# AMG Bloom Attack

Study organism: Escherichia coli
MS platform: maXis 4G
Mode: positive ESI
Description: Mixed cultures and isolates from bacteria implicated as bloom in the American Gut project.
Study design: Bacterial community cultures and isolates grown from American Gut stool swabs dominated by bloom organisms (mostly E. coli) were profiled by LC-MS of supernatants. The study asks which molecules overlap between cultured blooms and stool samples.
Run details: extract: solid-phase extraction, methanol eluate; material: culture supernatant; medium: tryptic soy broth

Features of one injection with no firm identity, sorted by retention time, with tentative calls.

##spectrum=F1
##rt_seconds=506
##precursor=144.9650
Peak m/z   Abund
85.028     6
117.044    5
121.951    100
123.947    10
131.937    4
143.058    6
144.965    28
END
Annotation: Likely inorganic or metal-containing ion. A better scan would help confirm this.

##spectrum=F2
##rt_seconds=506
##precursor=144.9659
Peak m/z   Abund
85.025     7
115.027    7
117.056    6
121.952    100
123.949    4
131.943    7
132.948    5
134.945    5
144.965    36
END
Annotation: Likely inorganic or metal-containing ion.

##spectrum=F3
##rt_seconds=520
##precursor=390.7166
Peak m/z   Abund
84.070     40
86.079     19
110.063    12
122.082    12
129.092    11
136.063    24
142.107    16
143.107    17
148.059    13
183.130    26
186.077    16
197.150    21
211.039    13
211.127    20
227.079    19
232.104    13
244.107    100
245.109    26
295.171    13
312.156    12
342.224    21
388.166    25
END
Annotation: Fragments with one fitting formula: 142.107 C5H12N5+, 129.092 C7H13O2+.

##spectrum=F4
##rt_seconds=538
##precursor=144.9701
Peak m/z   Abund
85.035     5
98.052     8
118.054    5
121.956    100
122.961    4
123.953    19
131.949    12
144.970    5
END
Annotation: Likely inorganic or metal-containing ion.

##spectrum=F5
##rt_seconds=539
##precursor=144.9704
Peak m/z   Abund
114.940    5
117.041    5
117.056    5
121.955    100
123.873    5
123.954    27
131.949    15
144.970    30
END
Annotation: Likely inorganic or metal-containing ion.

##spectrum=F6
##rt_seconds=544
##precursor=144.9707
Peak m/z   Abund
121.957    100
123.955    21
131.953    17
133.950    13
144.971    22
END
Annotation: Likely inorganic or metal-containing ion.

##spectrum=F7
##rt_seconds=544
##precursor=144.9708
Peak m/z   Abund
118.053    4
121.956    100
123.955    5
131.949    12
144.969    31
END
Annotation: Likely inorganic or metal-containing ion.

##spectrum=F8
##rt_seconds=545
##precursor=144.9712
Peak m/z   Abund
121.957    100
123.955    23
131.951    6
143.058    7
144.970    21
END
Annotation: Likely inorganic or metal-containing ion.

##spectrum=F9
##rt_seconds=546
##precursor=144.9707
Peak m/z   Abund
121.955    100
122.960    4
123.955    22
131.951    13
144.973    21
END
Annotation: Likely inorganic or metal-containing ion.

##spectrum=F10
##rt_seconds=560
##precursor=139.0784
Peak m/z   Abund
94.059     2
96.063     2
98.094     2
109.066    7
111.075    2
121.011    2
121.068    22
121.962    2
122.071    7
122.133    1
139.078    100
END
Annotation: Precursor loses H2O to 121.068, CH2O to 109.066.

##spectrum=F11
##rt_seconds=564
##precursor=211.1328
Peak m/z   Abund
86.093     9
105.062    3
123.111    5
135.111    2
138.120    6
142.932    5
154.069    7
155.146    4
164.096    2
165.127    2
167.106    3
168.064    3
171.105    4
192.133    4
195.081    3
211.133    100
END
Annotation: Precursor loses CH2O2 to 165.127. Fragments with one fitting formula: 135.111 C5H15N2O2+.

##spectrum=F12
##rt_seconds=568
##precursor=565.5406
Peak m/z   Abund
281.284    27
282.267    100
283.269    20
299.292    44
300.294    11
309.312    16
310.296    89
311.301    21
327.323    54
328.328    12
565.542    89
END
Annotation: Ranked ion formulas (unconfirmed): C34H69N4O2+ 0.64. Top candidate: [M+H]+ of C34H68N4O2. Assuming C34H69N4O2+: peaks explained: 327.323 C21H43O2+, 309.312 C21H41O+, 299.292 C19H39O2+, 281.284 C19H37O+.

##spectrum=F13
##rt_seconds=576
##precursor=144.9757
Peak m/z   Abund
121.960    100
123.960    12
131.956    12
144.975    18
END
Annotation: Likely inorganic or metal-containing ion. A better scan would help confirm this.

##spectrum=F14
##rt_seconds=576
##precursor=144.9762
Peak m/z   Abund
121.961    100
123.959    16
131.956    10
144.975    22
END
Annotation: Likely inorganic or metal-containing ion.

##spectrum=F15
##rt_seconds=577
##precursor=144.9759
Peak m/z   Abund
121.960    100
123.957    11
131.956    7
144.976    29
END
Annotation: Likely inorganic or metal-containing ion.

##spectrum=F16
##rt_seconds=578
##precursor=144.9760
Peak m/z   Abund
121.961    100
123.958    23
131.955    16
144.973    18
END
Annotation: Likely inorganic or metal-containing ion.

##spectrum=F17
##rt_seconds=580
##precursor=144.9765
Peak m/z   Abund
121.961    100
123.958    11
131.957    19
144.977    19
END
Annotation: Likely inorganic or metal-containing ion. A better scan would help confirm this.

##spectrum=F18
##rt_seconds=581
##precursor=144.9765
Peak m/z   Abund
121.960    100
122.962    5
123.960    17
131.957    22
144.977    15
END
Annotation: Likely inorganic or metal-containing ion.

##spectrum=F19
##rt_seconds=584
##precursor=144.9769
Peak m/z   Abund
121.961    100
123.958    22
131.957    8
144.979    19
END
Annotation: Likely inorganic or metal-containing ion.

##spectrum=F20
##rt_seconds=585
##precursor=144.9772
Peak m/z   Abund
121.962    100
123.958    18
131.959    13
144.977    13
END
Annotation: Likely inorganic or metal-containing ion. A better scan would help confirm this.

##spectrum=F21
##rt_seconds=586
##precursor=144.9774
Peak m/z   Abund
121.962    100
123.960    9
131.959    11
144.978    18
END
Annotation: Likely inorganic or metal-containing ion.

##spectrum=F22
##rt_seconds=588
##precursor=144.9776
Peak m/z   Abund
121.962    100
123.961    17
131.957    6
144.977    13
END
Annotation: Likely inorganic or metal-containing ion.
